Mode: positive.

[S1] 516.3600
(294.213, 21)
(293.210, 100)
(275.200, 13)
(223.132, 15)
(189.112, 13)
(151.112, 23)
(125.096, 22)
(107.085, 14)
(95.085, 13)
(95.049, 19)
Small ions: 107.085 C8H11+, 95.085 C7H11+. No formula scored well. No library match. Elutes at 4.9 min.

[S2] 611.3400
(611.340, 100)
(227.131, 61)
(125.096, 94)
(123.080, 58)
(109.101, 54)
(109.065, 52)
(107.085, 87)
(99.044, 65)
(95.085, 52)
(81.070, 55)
Ion formula probably C30H52NaO11+. Elutes at 4.9 min.
Peak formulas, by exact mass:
611.340: precursor
109.101: C8H13+
109.065: C7H9O+
107.085: C8H11+
99.044: C5H7O2+
95.085: C7H11+
81.070: C6H9+

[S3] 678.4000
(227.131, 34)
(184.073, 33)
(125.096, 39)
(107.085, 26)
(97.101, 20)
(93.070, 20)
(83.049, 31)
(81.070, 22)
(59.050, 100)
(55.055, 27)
Small ions: 107.085 C8H11+, 97.101 C7H13+, 93.070 C7H9+, 81.070 C6H9+, 59.050 C3H7O+, 55.055 C4H7+. Tentative formulas, best first: C40H56NO8+ (100% of fragment height). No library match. Elutes at 4.9 min.

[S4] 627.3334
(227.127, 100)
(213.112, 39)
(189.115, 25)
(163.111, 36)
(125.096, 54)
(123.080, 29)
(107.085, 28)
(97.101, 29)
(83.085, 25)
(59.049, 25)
Ion formula probably C26H48N6NaO10+. The call may need more than this one scan. (p = 0.53). Elutes at 4.9 min.
Peak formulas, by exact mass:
163.111: C11H15O+
107.085: C8H11+
97.101: C7H13+
83.085: C6H11+
59.049: C3H7O+
Possible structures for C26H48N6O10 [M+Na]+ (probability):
NCCCCN(O)C(=O)CCC(=O)NCCCCCN(O)C(=O)CCC(=O)NCCCCCN(O)C(=O)CCC(=O)O, p=0.24
something else, p=0.76

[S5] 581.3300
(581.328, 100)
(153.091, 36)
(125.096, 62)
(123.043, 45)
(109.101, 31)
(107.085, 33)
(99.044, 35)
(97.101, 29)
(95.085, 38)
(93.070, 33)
Small ions: 109.101 C8H13+, 107.085 C8H11+, 97.101 C7H13+, 95.085 C7H11+, 93.070 C7H9+. No formula scored well. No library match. Elutes at 4.9 min.

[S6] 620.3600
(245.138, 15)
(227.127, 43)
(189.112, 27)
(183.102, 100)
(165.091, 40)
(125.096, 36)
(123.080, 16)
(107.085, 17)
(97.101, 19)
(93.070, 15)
Ion formula probably C30H54NO12+. Elutes at 4.9 min.
Peak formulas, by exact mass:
245.138: C12H21O5+
227.127: C12H19O4+
189.112: C9H17O4+
183.102: C10H15O3+
165.091: C10H13O2+
107.085: C8H11+
97.101: C7H13+
93.070: C7H9+

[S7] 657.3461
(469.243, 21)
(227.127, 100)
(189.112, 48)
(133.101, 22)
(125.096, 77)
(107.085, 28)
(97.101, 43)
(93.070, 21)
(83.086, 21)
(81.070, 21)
C33H53O13+; most likely C33H52O13 as [M+H]+. No structure assigned. Class: Carboxylic acids and derivatives. A better scan would help confirm this. (p = 0.86). Elutes at 4.9 min.
Peak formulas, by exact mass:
469.243: C24H37O9+
227.127: C12H19O4+
189.112: C9H17O4+
107.085: C8H11+
97.101: C7H13+
93.070: C7H9+
83.086: C6H11+
81.070: C6H9+

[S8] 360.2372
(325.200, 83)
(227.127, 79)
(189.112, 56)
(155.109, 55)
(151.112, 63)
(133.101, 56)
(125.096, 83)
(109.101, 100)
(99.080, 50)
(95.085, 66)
Ion formula C18H34NO6+; adduct and structure open. A better scan would help confirm this. (p = 0.93). Elutes at 4.9 min.
Peak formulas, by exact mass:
325.200: C18H29O5+ (loss of H2O + NH3)
227.127: C12H19O4+
189.112: C9H17O4+
151.112: C10H15O+
109.101: C8H13+
99.080: C6H11O+
95.085: C7H11+

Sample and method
Organism: Homo sapiens
Instrument: Q Exactive
Preparation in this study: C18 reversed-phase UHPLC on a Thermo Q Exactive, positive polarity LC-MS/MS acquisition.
Method: C18 RP-UHPLC, positive mode, Q Exactive
Material: feces
Title: ONR HumanStudy
